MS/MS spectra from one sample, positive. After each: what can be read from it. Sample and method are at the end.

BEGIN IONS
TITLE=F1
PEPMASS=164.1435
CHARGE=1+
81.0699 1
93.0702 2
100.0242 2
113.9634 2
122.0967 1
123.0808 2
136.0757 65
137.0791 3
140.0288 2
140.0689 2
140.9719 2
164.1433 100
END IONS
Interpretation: Composition C11H18N+; not identified further. Retention time: 3.4 min.

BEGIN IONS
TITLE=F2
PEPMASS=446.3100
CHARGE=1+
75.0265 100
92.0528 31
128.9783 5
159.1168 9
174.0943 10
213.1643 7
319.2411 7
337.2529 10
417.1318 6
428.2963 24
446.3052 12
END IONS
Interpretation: Best ion formula, uncertain: C27H44NO2S+. Retention time: 4.6 min.
Peaks:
m/z 446.3052 precursor
m/z 428.2963 C27H42NOS+ (H2O lost)
m/z 337.2529 C24H33O+ (C3H11NOS lost)
m/z 319.2411 C24H31+ (C3H13NO2S lost)
m/z 213.1643 C16H21+
m/z 174.0943 C8H16NOS+
m/z 159.1168 C12H15+
m/z 92.0528 C3H10NS+
m/z 75.0265 C3H7S+
Possible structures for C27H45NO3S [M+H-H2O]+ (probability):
CSCCNC(=O)CCC(C)C1CCC2C3C(=O)CC4CC(O)CCC4(C)C3CCC12C (in silico) 0.14
other 0.86

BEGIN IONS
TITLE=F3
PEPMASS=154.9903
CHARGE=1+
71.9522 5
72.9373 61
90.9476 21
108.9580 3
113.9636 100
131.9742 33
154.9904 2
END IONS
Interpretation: Likely inorganic or metal-containing ion. Retention time: 3.2 min.

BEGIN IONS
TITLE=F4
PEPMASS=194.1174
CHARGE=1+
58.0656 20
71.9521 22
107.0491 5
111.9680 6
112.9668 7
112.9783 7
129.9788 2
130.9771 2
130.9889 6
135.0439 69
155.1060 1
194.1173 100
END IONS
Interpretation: C11H16NO2+; most likely C11H16NO2 as [M]+. No structure assigned. Retention time: 3.7 min.
Peaks:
m/z 194.1173 precursor
m/z 135.0439 C8H7O2+ (C3H9N lost)
m/z 107.0491 C7H7O+ (C4H9NO lost)
m/z 58.0656 C3H8N+ (C8H8O2 lost)
Possible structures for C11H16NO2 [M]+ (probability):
(4-carboxyphenyl)methyl-trimethylazanium, C[N+](C)(C)Cc1ccc(C(=O)O)cc1 0.48
(3-carboxyphenyl)methyl-trimethylazanium, C[N+](C)(C)Cc1cccc(C(=O)O)c1 0.03
other 0.49

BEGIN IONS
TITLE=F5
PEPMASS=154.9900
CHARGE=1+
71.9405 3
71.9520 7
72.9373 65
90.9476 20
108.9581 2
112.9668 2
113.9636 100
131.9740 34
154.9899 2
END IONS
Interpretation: Likely inorganic or metal-containing ion. Retention time: 4.3 min.

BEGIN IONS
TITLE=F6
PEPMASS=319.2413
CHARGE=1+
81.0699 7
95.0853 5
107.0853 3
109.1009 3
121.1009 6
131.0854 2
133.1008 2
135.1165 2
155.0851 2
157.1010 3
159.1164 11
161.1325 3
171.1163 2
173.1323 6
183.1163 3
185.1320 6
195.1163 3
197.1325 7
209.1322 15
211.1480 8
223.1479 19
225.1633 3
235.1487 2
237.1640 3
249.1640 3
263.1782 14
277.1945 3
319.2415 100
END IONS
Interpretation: Best ion formula, uncertain: C24H31+. Retention time: 4.7 min.
Peaks:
m/z 319.2415 precursor
m/z 277.1945 C21H25+ (C3H6 lost)
m/z 263.1782 C20H23+ (C4H8 lost)
m/z 249.1640 C19H21+ (C5H10 lost)
m/z 237.1640 C18H21+ (C6H10 lost)
m/z 235.1487 C18H19+ (C6H12 lost)
m/z 225.1633 C17H21+ (C7H10 lost)
m/z 223.1479 C17H19+ (C7H12 lost)
m/z 211.1480 C16H19+ (C8H12 lost)
m/z 209.1322 C16H17+ (C8H14 lost)
m/z 197.1325 C15H17+ (C9H14 lost)
m/z 195.1163 C15H15+ (C9H16 lost)
m/z 185.1320 C14H17+ (C10H14 lost)
m/z 183.1163 C14H15+ (C10H16 lost)
m/z 173.1323 C13H17+ (C11H14 lost)
m/z 171.1163 C13H15+ (C11H16 lost)
m/z 161.1325 C12H17+ (C12H14 lost)
m/z 159.1164 C12H15+ (C12H16 lost)
m/z 157.1010 C12H13+ (C12H18 lost)
m/z 155.0851 C12H11+ (C12H20 lost)
m/z 135.1165 C10H15+ (C14H16 lost)
m/z 133.1008 C10H13+ (C14H18 lost)
m/z 131.0854 C10H11+ (C14H20 lost)
m/z 121.1009 C9H13+ (C15H18 lost)
m/z 109.1009 C8H13+
m/z 107.0853 C8H11+
m/z 95.0853 C7H11+
m/z 81.0699 C6H9+

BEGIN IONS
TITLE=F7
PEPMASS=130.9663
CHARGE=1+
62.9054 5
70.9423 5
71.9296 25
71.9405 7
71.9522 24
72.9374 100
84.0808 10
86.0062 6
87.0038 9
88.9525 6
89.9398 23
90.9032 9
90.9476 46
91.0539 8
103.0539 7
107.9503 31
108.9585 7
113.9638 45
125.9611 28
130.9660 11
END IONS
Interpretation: Likely inorganic or metal-containing ion. Retention time: 3.3 min.

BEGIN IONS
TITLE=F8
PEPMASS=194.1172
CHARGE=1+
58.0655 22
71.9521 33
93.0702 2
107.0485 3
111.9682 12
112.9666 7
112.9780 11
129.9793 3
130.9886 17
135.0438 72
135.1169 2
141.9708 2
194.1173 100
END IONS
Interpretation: C11H16NO2+; most likely C11H16NO2 as [M]+. No structure assigned. Retention time: 3.9 min.
Peaks:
m/z 194.1173 precursor
m/z 135.0438 C8H7O2+ (C3H9N lost)
m/z 107.0485 C7H7O+ (C4H9NO lost)
m/z 58.0655 C3H8N+ (C8H8O2 lost)
Possible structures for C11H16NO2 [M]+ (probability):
(4-carboxyphenyl)methyl-trimethylazanium, C[N+](C)(C)Cc1ccc(C(=O)O)cc1 0.48
(3-carboxyphenyl)methyl-trimethylazanium, C[N+](C)(C)Cc1cccc(C(=O)O)c1 0.03
other 0.49

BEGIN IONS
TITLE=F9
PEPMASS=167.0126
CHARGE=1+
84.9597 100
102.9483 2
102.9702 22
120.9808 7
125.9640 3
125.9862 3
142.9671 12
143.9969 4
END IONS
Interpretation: Likely inorganic or metal-containing ion. Retention time: 4.7 min.

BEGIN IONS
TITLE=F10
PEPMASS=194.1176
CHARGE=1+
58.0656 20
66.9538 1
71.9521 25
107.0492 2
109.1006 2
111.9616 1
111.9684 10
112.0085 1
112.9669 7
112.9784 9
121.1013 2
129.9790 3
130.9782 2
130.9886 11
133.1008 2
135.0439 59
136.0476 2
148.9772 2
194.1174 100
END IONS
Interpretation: C11H16NO2+; most likely C11H16NO2 as [M]+. No structure assigned. Retention time: 3.3 min.
Peaks:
m/z 194.1174 precursor
m/z 135.0439 C8H7O2+ (C3H9N lost)
m/z 58.0656 C3H8N+ (C8H8O2 lost)
Possible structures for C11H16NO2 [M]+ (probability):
(4-carboxyphenyl)methyl-trimethylazanium, C[N+](C)(C)Cc1ccc(C(=O)O)cc1 0.48
(3-carboxyphenyl)methyl-trimethylazanium, C[N+](C)(C)Cc1cccc(C(=O)O)c1 0.03
other 0.49

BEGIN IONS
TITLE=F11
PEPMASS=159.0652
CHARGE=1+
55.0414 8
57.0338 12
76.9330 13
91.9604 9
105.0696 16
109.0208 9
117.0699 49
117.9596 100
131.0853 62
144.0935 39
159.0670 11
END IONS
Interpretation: Likely inorganic or metal-containing ion. This scan alone may not settle the call. Retention time: 3.8 min.

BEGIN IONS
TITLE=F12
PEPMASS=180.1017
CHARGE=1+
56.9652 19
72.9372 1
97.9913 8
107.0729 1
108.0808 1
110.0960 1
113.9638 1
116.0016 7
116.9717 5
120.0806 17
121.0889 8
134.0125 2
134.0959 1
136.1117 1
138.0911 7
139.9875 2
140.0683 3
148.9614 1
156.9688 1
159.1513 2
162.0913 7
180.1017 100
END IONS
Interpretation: Composition C10H14NO2+; not identified further. Retention time: 4.0 min.

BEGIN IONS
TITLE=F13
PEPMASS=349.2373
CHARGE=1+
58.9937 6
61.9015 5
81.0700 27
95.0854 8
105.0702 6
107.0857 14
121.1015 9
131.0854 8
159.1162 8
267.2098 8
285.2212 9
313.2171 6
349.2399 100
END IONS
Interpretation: Candidate ion formulas, none certain: C21H33O4+, score 0.89. The first would be C21H32O4 as [M+H]+. Under C21H33O4+: fragments: 313.2171 C21H29O2+, 285.2212 C20H29O+, 267.2098 C20H27+, 159.1162 C12H15+, 131.0854 C10H11+, 121.1015 C9H13+, 107.0857 C8H11+, 105.0702 C8H9+, 95.0854 C7H11+, 81.0700 C6H9+. Mass differences fit 2 H2O to 313.2171, CH2O2 + H2O to 285.2212. Retention time: 3.3 min.

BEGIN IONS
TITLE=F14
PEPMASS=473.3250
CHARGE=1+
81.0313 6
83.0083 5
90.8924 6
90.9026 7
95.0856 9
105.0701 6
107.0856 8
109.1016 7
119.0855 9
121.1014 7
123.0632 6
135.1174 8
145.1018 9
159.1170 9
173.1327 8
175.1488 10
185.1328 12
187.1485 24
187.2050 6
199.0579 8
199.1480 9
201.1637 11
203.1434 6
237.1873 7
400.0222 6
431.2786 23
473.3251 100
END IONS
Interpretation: Best ion formula, uncertain: C29H45O5+. Retention time: 4.6 min.
Peaks:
m/z 473.3251 precursor
m/z 431.2786 C26H39O5+ (C3H6 lost)
m/z 203.1434 C14H19O+
m/z 201.1637 C15H21+
m/z 199.1480 C15H19+
m/z 187.2050 C12H27O+
m/z 187.1485 C14H19+
m/z 185.1328 C14H17+
m/z 175.1488 C13H19+
m/z 173.1327 C13H17+
m/z 159.1170 C12H15+
m/z 145.1018 C11H13+
m/z 135.1174 C10H15+
m/z 121.1014 C9H13+
m/z 119.0855 C9H11+
m/z 109.1016 C8H13+
m/z 107.0856 C8H11+
m/z 105.0701 C8H9+
m/z 95.0856 C7H11+

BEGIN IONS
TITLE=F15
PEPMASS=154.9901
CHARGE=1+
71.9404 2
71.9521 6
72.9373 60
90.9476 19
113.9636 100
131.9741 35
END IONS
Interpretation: Likely inorganic or metal-containing ion. Retention time: 3.6 min.

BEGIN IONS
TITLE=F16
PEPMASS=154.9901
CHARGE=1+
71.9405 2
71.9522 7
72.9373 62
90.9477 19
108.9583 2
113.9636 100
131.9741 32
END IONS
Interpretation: Likely inorganic or metal-containing ion. Retention time: 3.7 min.

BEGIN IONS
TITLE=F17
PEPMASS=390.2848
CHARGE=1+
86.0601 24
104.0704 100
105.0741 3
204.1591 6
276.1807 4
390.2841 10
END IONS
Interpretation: Candidate ion formulas, none certain: C20H40NO6+, score 0.86. Under C20H40NO6+: assigned ions: 204.1591 C10H22NO3+, 104.0704 C4H10NO2+, 86.0601 C4H8NO+. Retention time: 3.9 min.

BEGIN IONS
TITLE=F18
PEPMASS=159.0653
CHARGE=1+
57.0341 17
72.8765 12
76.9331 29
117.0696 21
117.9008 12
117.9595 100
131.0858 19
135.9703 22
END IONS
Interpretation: Best ion formula, uncertain: C7H11O4+. This scan alone may not settle the call. Retention time: 3.4 min.

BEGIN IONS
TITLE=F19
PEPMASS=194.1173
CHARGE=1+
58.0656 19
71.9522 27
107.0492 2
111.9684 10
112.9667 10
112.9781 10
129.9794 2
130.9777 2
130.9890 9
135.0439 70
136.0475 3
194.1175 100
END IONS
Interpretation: C11H16NO2+; most likely C11H16NO2 as [M]+. No structure assigned. Retention time: 4.3 min.
Peaks:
m/z 194.1175 precursor
m/z 135.0439 C8H7O2+ (C3H9N lost)
m/z 58.0656 C3H8N+ (C8H8O2 lost)
Possible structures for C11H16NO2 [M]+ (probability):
(4-carboxyphenyl)methyl-trimethylazanium, C[N+](C)(C)Cc1ccc(C(=O)O)cc1 0.48
(3-carboxyphenyl)methyl-trimethylazanium, C[N+](C)(C)Cc1cccc(C(=O)O)c1 0.03
other 0.49

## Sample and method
Species: Rattus
Instrument: Q Exactive
Preparation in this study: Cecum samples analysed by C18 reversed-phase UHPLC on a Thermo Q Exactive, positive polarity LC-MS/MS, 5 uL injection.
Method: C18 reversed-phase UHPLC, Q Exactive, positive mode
Material: cecum
Project: SEED - Rat Cecum
